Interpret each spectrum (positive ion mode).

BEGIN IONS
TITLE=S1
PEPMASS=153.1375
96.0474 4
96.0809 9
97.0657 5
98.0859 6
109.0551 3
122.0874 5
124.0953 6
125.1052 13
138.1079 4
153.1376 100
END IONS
Ion formula C9H17N2+; adduct and structure open. RT = 10.0 min

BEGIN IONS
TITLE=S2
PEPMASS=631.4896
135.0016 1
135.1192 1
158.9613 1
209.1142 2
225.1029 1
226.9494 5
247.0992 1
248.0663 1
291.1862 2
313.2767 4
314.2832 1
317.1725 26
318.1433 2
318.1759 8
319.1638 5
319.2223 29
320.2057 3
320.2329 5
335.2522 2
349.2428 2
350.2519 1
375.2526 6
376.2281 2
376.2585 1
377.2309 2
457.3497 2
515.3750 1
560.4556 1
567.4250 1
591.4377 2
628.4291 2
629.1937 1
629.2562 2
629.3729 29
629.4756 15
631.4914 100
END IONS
Ion formula probably C37H68NaO6+. RT = 9.3 min

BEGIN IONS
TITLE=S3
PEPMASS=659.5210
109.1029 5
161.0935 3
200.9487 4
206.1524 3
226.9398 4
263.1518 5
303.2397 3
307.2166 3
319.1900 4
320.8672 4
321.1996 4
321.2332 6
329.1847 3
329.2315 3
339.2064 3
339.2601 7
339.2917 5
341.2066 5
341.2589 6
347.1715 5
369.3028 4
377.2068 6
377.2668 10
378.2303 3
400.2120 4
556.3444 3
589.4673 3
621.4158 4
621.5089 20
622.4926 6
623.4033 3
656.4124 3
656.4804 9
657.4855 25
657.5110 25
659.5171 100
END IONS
Ion formula C39H72NaO6+; adduct and structure open. A better scan would help confirm this. RT = 9.2 min

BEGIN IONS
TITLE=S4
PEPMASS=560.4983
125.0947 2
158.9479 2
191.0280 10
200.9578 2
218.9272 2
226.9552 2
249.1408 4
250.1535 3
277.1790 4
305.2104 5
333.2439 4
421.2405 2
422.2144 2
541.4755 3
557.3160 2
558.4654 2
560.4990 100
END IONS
Ion formula probably C36H66NO3+. A better scan would help confirm this. RT = 9.4 min

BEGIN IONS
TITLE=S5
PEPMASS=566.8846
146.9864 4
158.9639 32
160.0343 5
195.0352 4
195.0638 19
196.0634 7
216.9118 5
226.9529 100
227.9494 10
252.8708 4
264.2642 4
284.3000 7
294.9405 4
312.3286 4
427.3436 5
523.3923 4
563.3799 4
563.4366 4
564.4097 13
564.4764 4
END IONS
Likely salt cluster ion: C8O8F12Na5+. RT = 9.6 min

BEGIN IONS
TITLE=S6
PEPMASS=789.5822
158.9637 3
174.9533 3 C3N2O5P+
184.0725 47 C5H15NO4P+
185.0695 4
216.9182 4
226.9540 12
244.9780 2
270.9825 3
312.9643 2
355.1760 2 C17H28N2O4P+
380.9544 3
410.3048 2
419.1833 2
427.2471 2
502.2898 2
519.3239 2 C30H48O5P+
585.4541 2
587.4401 2
653.4728 2
686.5977 2
719.5587 3
720.5217 3
734.5809 2 C44H81NO5P+ (loss of C2HNO)
751.6090 6
752.6060 3
773.5031 2
785.5602 3
786.5721 2
787.5396 4
787.5878 6
789.5895 100
END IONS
C46H82N2O6P+; most likely C46H81N2O6P as [M+H]+. No structure assigned. Class: Sphingolipids. A better scan would help confirm this. RT = 9.6 min

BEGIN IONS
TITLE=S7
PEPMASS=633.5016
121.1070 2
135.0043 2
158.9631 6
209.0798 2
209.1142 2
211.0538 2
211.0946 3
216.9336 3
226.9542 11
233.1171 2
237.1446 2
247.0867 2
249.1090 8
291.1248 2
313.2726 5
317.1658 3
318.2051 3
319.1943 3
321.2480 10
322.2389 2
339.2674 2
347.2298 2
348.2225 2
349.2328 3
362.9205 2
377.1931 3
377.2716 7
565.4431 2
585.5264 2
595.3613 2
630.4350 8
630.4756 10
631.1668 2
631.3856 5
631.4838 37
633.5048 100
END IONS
Ion formula probably C37H70NaO6+. A better scan would help confirm this. RT = 9.2 min

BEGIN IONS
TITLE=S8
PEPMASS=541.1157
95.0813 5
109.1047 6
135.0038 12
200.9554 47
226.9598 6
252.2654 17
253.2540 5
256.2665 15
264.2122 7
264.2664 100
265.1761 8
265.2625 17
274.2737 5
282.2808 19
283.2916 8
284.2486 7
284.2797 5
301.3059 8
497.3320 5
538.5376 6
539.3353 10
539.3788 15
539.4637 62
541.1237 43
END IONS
Likely siloxane background ion. A better scan would help confirm this. RT = 9.4 min

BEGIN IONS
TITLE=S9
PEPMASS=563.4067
107.0870 4
158.9492 6
158.9648 9
195.0637 100
196.0680 6
205.1848 4
226.9510 46
232.9838 4
235.2467 4
249.1462 6 C13H22NaO3+
282.2729 5
294.8981 4
489.3505 5
523.4119 5
561.3779 7
561.4479 6
561.5191 5
563.4012 24 precursor
END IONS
Ion formula probably C35H56NaO4+. This ion alone may not settle the call. RT = 9.6 min

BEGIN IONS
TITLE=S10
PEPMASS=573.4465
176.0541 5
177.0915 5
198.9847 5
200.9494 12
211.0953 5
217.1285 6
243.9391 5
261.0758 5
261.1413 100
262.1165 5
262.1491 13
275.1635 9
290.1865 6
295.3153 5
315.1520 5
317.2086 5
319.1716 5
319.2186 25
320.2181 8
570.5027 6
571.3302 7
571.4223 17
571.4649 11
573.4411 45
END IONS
Ion formula probably C34H62NaO5+. A better scan would help confirm this. Some main peaks are unassigned, so the spectrum may be mixed. RT = 9.1 min

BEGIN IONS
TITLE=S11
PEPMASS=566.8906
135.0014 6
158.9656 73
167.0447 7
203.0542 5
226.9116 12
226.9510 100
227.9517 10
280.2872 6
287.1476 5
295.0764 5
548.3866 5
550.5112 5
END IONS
Likely inorganic or metal-containing ion. RT = 10.2 min

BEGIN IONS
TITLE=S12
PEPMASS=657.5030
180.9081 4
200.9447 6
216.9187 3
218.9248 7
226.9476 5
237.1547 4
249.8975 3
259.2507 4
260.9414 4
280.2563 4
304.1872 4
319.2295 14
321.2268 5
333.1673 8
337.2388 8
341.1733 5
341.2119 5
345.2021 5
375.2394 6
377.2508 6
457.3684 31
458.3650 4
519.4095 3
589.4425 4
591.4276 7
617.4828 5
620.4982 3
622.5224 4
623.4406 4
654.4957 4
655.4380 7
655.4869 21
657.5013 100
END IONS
Ion formula probably C39H70NaO6+. A better scan would help confirm this. RT = 9.3 min

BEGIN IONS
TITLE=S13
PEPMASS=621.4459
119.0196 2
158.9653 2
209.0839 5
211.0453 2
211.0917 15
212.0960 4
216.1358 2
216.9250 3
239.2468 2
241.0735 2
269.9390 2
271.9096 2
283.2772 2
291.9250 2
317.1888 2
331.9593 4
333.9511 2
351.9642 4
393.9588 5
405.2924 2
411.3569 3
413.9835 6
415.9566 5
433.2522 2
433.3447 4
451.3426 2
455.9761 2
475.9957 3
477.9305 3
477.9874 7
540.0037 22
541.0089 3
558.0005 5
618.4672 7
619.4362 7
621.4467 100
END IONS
Ion formula probably C38H62NaO5+. This ion alone may not settle the call. RT = 9.1 min

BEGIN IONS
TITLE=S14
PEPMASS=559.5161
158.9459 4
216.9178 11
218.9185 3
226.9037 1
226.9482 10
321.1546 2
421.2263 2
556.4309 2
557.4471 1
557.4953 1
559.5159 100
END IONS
Likely inorganic or metal-containing ion. A better scan would help confirm this. RT = 9.8 min

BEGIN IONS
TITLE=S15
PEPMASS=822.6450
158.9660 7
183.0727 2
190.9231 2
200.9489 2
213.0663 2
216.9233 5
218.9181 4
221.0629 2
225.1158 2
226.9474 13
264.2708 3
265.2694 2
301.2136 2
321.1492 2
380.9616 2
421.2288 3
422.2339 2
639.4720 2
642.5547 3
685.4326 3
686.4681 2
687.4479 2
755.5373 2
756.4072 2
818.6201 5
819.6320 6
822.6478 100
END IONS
Ion formula probably C46H89NNaO9+. A better scan would help confirm this. RT = 10.1 min

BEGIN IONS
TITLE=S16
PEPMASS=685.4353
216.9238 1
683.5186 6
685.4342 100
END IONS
Ion formula C42H63NaO4P+; adduct and structure open. This ion alone may not settle the call. RT = 9.8 min

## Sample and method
Source given for the study: animalia
MS platform: maXis
Preparation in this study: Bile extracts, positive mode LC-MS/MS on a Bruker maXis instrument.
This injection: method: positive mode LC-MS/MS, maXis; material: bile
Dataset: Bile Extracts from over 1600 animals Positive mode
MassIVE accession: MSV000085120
